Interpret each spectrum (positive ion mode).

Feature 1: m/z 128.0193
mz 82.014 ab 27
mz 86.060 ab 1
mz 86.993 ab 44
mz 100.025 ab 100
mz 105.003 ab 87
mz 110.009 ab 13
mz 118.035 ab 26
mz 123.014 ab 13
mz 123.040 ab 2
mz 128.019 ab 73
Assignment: Reads as magnesium adduct ion (MgC3H6NO3+). It comes off at 0.8 min.

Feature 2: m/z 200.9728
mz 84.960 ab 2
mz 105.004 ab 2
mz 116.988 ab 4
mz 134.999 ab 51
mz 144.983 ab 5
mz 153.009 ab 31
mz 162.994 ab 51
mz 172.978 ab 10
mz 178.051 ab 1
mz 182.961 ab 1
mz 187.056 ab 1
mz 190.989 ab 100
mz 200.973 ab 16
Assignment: Reads as calcium adduct ion (CaC8H3NO3+). It comes off at 0.8 min.

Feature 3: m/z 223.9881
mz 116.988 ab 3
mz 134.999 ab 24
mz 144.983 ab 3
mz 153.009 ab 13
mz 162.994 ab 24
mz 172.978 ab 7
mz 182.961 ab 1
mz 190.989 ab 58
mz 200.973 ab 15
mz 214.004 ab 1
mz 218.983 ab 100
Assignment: Likely inorganic or metal-containing ion. It comes off at 0.8 min.

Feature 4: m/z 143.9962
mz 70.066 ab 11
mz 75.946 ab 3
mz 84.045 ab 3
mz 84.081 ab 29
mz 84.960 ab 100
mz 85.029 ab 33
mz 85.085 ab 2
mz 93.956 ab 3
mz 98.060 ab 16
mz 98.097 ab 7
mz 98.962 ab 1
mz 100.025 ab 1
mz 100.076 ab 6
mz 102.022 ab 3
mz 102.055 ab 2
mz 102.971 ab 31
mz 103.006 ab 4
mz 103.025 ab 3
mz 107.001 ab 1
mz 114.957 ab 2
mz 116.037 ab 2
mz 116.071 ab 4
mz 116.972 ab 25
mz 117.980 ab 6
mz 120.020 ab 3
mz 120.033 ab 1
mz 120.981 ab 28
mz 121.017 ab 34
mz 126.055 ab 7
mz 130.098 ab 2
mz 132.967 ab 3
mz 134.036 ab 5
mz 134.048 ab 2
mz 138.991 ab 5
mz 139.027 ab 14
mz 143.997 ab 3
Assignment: No confident formula. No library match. It comes off at 0.8 min.

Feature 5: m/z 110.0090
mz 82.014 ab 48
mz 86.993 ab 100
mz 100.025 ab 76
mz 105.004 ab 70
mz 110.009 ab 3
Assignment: Reads as magnesium adduct ion (MgC3H4NO2+). It comes off at 0.8 min.

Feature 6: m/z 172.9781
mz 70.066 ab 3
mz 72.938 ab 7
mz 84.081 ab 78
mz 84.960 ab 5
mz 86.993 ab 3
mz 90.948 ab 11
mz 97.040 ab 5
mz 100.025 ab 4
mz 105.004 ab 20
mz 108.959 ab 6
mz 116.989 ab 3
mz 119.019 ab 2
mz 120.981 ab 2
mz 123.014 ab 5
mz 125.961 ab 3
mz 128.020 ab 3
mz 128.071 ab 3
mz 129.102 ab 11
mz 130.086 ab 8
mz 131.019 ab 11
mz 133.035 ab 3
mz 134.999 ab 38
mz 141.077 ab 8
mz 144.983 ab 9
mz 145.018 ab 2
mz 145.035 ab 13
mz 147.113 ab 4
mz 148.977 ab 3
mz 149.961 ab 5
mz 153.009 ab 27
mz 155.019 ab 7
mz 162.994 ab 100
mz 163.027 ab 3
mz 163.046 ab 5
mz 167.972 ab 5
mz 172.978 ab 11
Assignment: No confident formula. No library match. It comes off at 0.8 min.

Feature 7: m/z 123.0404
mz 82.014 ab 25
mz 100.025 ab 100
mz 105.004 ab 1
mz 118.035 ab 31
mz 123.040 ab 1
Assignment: Reads as magnesium adduct ion (MgC4H7N2O+). It comes off at 0.8 min.

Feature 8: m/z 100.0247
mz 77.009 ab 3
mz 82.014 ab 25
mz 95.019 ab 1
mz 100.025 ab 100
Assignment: Reads as magnesium adduct ion (MgC2H6NO2+). It comes off at 0.8 min.

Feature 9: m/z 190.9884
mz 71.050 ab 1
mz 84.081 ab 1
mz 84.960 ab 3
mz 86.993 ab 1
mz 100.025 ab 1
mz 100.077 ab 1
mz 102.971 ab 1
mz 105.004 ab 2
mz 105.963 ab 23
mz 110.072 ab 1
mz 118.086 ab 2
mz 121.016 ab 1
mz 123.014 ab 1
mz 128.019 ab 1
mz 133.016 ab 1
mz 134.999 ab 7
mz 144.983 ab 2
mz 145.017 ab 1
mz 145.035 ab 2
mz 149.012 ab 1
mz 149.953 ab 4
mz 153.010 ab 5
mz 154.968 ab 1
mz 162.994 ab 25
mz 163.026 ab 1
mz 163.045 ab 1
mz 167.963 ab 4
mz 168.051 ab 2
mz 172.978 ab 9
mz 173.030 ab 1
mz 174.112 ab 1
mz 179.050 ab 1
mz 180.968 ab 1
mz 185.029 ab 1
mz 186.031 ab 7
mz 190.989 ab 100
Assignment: Losses from the precursor: H2O to 172.978, CO to 162.994. No confident formula. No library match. It comes off at 0.8 min.

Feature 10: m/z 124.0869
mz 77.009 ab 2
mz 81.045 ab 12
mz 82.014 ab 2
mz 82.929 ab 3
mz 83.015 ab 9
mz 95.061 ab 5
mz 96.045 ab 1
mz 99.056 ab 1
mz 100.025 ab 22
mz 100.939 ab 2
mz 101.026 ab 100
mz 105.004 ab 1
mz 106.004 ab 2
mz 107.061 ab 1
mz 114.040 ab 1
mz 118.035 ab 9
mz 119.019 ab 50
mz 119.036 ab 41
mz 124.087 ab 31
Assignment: The ion is C6H10N3+. This ion alone may not settle the call. Some main peaks are unassigned, so the spectrum may be mixed. It comes off at 0.8 min.

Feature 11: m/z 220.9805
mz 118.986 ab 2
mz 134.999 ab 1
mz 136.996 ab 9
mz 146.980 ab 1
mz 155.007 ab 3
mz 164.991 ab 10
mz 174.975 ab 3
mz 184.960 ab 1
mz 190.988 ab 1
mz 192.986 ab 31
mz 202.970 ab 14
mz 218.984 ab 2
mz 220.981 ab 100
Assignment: Likely inorganic or metal-containing ion. It comes off at 0.8 min.

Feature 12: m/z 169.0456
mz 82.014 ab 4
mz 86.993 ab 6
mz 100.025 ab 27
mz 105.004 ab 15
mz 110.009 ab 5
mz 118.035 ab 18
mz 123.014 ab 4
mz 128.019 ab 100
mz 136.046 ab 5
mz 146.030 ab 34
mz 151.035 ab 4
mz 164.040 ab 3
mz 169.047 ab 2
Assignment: Reads as magnesium adduct ion (MgC5H9N2O3+). It comes off at 0.9 min.

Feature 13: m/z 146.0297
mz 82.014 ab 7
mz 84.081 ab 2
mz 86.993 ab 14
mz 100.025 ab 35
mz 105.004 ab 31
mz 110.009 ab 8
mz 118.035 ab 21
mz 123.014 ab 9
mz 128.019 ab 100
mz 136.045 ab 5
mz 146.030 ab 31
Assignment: Reads as magnesium adduct ion (MgC3H8NO4+). It comes off at 0.9 min.

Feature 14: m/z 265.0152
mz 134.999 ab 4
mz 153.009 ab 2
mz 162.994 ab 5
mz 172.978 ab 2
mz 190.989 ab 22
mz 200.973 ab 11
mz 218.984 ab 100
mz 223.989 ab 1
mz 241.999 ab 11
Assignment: Likely metal adduct ion. It comes off at 0.9 min.

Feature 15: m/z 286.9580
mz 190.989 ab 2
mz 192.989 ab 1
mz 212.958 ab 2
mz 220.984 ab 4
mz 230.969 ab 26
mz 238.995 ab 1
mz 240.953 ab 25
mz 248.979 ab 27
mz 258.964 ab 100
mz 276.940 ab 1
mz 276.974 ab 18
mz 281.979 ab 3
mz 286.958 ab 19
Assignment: Likely inorganic or metal-containing ion. It comes off at 0.9 min.

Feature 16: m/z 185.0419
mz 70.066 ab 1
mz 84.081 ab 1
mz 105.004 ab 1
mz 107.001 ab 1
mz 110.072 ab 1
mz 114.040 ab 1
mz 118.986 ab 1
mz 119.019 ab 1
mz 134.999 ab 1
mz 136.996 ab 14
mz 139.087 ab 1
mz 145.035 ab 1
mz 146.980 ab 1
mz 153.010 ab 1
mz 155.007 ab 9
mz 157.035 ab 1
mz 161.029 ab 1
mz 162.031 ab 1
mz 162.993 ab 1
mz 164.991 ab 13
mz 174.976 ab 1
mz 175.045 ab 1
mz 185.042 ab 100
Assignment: No confident formula. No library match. It comes off at 0.9 min.

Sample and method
Species: Streptomyces clavuligerus
Study design: Streptomyces clavuligerus wild type and strains overexpressing frr, rpsL or rpsL variants (K88E, L90K, R94G) were grown on solid media and extracted with methanol or ethyl acetate. Untargeted LC-MS/MS and molecular networking were used to find specialized metabolites, including ones from silent gene clusters.
This injection: strain: ATCC 27064
Project: Streptomyces clavuligerus Lab
MassIVE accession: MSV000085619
